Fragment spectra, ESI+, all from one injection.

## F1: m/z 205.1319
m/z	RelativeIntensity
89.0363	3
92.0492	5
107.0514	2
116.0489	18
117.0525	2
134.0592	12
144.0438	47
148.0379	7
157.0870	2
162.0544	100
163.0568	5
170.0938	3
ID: Fragments with one fitting formula: 116.0489 C8H6N+, 92.0492 C6H6N+. Formula: undetermined. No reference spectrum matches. tR 1.4 min.

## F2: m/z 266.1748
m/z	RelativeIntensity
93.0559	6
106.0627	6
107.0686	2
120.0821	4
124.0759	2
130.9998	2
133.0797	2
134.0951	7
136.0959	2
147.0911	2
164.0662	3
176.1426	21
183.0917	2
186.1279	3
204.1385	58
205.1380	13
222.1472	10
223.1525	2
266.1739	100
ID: Best ion formula, uncertain: C15H24NO3+. The call may need more than this one scan. tR 2.5 min.

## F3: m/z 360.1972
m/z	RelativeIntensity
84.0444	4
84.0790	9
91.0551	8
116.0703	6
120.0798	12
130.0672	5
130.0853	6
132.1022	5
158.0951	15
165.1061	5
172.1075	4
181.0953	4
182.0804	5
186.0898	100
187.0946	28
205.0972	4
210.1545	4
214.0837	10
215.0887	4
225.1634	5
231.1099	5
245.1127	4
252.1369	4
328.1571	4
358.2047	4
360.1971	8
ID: Fragments with one fitting formula: 158.0951 C11H12N+, 120.0798 C8H10N+, 116.0703 C5H10NO2+. Formula: undetermined. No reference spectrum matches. tR 2.7 min.

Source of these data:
Source: Homo sapiens
Mass spectrometer: maXis
Study design: Fecal samples from people with HIV who use opioids and methamphetamine were profiled by untargeted metabolomics. Each sample was run with and without a buffer, alongside blanks and standard mixes. The design mainly compares the two preparations.
Preparation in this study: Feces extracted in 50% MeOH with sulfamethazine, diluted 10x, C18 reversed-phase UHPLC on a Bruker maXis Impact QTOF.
This injection: method: C18 RP-UHPLC, Bruker maXis Impact; extract: 50% methanol; material: feces; clinical group: HIV infection with opioid and methamphetamine addiction; treatment: no buffer
Data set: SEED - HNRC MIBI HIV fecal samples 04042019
Keywords: CMI, SEED, HIV, fecal, Human
MassIVE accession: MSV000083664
